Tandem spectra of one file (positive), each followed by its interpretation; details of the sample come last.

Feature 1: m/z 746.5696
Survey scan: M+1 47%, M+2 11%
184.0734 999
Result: Ion C41H81NO8P+, likely [M+H]+ of C41H80NO8P; structure open. Class: Glycerophospholipids. It comes off at 11.3 min. Energy setting: 30.
Fragment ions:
184.0734 C5H15NO4P+

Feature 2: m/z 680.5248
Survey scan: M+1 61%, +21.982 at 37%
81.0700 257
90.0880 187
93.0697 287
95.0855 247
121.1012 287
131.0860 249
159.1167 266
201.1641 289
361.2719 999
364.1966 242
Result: Best ion formula, uncertain: C43H70NO5+. It comes off at 11.3 min. Energy setting: 30.
Fragment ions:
81.0700 C6H9+
93.0697 C7H9+
95.0855 C7H11+
121.1012 C9H13+
131.0860 C10H11+
159.1167 C12H15+
201.1641 C15H21+

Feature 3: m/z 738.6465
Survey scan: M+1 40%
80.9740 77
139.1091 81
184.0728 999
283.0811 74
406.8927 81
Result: Candidate ion formulas, none certain: C45H85N3NaO3+, score 0.17. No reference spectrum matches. It comes off at 11.3 min. Energy setting: 30.

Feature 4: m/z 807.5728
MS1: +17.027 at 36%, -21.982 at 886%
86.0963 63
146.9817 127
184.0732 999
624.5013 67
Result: Best ion formula, uncertain: C44H82NNaO8P+. The selected precursor is its M+1 isotope peak. It comes off at 11.2 min. Energy setting: 30.

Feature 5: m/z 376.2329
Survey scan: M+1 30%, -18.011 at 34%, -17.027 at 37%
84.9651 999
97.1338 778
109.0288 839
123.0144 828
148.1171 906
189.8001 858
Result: Best ion formula, uncertain: C18H34NO7+. This scan alone may not settle the call. Much of the strong signal is not assigned to this ion. It comes off at 11.3 min. Energy setting: 30.

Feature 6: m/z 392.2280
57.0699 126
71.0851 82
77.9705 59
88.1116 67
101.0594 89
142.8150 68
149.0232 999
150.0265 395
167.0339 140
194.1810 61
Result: Best ion formula, uncertain: C18H34NO8+. This spectrum alone may not be enough to confirm it. The spectrum may be mixed. It comes off at 11.2 min. Energy setting: 30.
Fragment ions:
57.0699 C4H9+
71.0851 C5H11+
101.0594 C5H9O2+
149.0232 C8H5O3+
167.0339 C8H7O4+

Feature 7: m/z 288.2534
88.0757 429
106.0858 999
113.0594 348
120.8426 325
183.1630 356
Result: [M+H]+ of C16H33NO3; a weak lead is Lauryl diethanolamide, CCCCCCCCCCCC(=O)N(CCO)CCO or something close to it. The spectrum may be mixed. It comes off at 11.3 min. Energy setting: 30.
Fragment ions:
88.0757 C4H10NO+
106.0858 C4H12NO2+ (loss of C12H22O)
113.0594 C6H9O2+ (loss of C10H25NO)
Chance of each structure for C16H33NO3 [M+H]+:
Lauryl diethanolamide, CCCCCCCCCCCC(=O)N(CCO)CCO: 0.32
something else: 0.68

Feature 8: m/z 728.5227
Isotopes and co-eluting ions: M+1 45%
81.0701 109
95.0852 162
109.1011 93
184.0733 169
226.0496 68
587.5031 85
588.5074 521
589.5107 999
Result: Best ion formula, uncertain: C40H75NO8P+. It comes off at 11.3 min. Energy setting: 30.
Fragment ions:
81.0701 C6H9+
95.0852 C7H11+
109.1011 C8H13+
184.0733 C5H15NO4P+
226.0496 C13H8NO3+
587.5031 C38H67O4+ (loss of C2H8NO4P)

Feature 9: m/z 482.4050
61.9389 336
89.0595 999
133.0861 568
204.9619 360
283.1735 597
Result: Ion C25H56NO7+, likely [M+NH4]+ of C25H52O7; structure open. This scan alone may not settle the call. It comes off at 11.3 min. Energy setting: 30.
Chance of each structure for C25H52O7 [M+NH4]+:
CCCCCCCCCCCCCOCCOCCOCCOCCOCCOCCO: 0.25
CCCCCCCCCCCC(C)OCCOCCOCCOCCOCCOCCO (in silico): 0.05
something else: 0.70

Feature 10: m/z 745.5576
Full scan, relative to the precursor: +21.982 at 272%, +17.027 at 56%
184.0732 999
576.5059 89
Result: [M+H]+ of C41H78NO8P; a weak lead is CCCCCCC=CCCCCCCCC(=O)OCC(COP(=O)(O)OCCN(C)C)OC(=O)CCCCCCCCC=CCCCCCCC or something close to it. Class: Glycerophospholipids. The selected precursor is its M+1 isotope peak. It comes off at 11.3 min. Energy setting: 30.

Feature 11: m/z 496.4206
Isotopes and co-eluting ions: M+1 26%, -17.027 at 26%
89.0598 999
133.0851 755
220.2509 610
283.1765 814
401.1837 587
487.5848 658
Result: Best ion formula, uncertain: C26H58NO7+. It comes off at 11.3 min. Energy setting: 30.

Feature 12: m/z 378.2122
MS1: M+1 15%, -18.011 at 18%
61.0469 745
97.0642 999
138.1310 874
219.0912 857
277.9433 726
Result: Best ion formula, uncertain: C17H32NO8+. This scan alone may not settle the call. Much of the strong signal is not assigned to this ion. It comes off at 11.2 min. Energy setting: 30.

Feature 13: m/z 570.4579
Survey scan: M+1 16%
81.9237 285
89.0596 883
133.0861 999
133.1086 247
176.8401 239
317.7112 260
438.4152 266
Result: The ion is C29H64NO9+. This scan alone may not settle the call. It comes off at 11.3 min. Energy setting: 30.
Fragment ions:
89.0596 C4H9O2+
133.0861 C6H13O3+

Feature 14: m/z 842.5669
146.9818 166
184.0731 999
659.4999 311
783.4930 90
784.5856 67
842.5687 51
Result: Best ion formula, uncertain: C47H82NNaO8P+. The spectrum may be mixed. It comes off at 11.3 min. Energy setting: 30.
Fragment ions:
146.9818 C2H5NaO4P+
783.4930 C44H73NaO8P+ (loss of C3H9N)
842.5687 precursor

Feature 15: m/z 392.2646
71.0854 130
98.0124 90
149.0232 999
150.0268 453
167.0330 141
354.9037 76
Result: Best ion formula, uncertain: C19H38NO7+. Another ion of the same compound would help confirm this. The spectrum may be mixed. It comes off at 11.3 min. Energy setting: 30.
Fragment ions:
71.0854 C5H11+
149.0232 C8H5O3+
167.0330 C8H7O4+

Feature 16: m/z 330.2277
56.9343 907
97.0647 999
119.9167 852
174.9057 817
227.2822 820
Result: Best ion formula, uncertain: C17H32NO5+. Much of the strong signal is not assigned to this ion. The spectrum may be mixed. It comes off at 11.2 min. Energy setting: 30.

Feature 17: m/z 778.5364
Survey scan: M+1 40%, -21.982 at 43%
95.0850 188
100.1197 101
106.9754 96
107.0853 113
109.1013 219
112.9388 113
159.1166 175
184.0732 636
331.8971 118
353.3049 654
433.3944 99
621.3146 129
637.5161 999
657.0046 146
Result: The ion is C44H77NO8P+. It comes off at 11.2 min. Energy setting: 30.
Fragment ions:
95.0850 C7H11+
107.0853 C8H11+
109.1013 C8H13+
159.1166 C12H15+
184.0732 C5H15NO4P+
353.3049 C22H41O3+

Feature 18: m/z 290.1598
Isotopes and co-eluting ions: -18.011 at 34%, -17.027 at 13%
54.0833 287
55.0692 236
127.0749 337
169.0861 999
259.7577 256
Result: Best ion formula, uncertain: C13H24NO6+. It comes off at 11.3 min. Energy setting: 30.
Fragment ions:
127.0749 C7H11O2+ (loss of C6H13NO4)
169.0861 C9H13O3+ (loss of C4H11NO3)

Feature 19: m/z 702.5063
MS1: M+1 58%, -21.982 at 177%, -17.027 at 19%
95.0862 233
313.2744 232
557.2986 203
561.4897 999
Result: The ion is C38H73NO8P+. It comes off at 11.3 min. Energy setting: 30.

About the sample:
MS platform: Thermo Orbitrap ID-X Tribrid
Study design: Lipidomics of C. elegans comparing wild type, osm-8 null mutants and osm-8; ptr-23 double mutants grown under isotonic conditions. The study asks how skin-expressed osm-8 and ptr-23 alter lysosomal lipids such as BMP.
Method: positive mode lipidomics, C18
Run type: pooled QC
This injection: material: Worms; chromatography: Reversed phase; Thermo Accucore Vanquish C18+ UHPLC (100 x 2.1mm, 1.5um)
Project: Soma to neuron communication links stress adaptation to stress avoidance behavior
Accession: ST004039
